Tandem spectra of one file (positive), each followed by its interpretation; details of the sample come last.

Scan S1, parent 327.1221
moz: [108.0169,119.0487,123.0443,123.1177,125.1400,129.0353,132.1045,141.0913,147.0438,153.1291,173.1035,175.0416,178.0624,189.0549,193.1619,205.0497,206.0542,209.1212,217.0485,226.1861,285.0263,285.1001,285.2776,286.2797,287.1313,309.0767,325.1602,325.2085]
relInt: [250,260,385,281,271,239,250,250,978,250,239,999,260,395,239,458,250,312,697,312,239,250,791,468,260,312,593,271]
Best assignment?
Best ion formula, uncertain: C19H19O5+. A better scan would help confirm this. Retention 154 s.

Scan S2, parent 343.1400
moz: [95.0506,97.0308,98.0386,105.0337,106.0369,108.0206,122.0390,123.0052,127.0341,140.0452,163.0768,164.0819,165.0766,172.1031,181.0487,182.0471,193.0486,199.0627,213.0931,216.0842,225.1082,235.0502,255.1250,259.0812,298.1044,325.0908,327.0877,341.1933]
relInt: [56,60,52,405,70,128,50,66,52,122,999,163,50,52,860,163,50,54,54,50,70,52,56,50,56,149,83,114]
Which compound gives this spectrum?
Best ion formula, uncertain: C17H19N4O4+. A better scan would help confirm this. Retention 169 s.
Peaks:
259.0812 C12H11N4O3+
255.1250 C14H15N4O+
165.0766 C7H9N4O+
140.0452 C5H6N3O2+
105.0337 C7H5O+

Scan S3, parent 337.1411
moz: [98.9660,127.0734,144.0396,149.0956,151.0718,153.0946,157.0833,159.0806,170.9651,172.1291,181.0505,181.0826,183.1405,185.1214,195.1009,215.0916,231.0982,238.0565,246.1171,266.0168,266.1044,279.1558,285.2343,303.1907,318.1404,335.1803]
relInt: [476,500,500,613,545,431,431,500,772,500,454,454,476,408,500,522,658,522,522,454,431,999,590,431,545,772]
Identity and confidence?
Best ion formula, uncertain: C19H22NaO4+. Another ion of the same compound would help confirm this. Retention 183 s.

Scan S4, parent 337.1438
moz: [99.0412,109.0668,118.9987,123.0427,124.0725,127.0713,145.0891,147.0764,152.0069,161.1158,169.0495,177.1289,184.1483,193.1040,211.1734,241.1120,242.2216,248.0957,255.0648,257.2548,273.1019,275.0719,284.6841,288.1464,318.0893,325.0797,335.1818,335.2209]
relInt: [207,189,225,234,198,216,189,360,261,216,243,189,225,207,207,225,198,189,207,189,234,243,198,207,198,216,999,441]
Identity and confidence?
Best ion formula, uncertain: C19H22NaO4+. Another ion of the same compound would help confirm this. Retention 188 s.

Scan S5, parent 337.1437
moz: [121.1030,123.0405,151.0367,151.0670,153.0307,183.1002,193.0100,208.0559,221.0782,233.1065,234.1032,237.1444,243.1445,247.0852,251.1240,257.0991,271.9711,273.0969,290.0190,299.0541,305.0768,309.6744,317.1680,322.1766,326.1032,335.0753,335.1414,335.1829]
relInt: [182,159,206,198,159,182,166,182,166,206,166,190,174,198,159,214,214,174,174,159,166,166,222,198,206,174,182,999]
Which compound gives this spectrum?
Best ion formula, uncertain: C19H22NaO4+. Another ion of the same compound would help confirm this. Retention 197 s.

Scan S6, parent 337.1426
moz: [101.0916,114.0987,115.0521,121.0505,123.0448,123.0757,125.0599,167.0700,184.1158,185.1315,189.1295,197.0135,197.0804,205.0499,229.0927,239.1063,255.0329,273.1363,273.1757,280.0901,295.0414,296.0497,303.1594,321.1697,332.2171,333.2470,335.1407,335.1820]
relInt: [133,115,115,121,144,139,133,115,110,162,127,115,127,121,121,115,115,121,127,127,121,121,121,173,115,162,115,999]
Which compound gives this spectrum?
Best ion formula, uncertain: C19H22NaO4+. Another ion of the same compound would help confirm this. Retention 199 s.

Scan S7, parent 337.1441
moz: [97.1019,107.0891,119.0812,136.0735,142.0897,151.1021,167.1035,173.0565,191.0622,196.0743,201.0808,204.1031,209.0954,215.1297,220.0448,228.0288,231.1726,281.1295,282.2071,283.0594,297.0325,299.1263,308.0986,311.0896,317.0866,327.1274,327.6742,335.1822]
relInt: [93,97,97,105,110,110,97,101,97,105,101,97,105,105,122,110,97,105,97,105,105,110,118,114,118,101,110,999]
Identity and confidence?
Best ion formula, uncertain: C19H22NaO4+. Another ion of the same compound would help confirm this. Retention 201 s.

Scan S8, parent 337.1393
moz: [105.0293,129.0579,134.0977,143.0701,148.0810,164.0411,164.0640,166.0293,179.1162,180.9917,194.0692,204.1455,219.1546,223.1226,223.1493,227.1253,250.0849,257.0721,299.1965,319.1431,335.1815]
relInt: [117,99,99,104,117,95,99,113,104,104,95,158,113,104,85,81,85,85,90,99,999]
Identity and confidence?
Best ion formula, uncertain: C19H22NaO4+. Another ion of the same compound would help confirm this. Retention 225 s.

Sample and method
Sample origin: Homo sapiens
Acquired on: maXis
This injection: material: skin swab
Study: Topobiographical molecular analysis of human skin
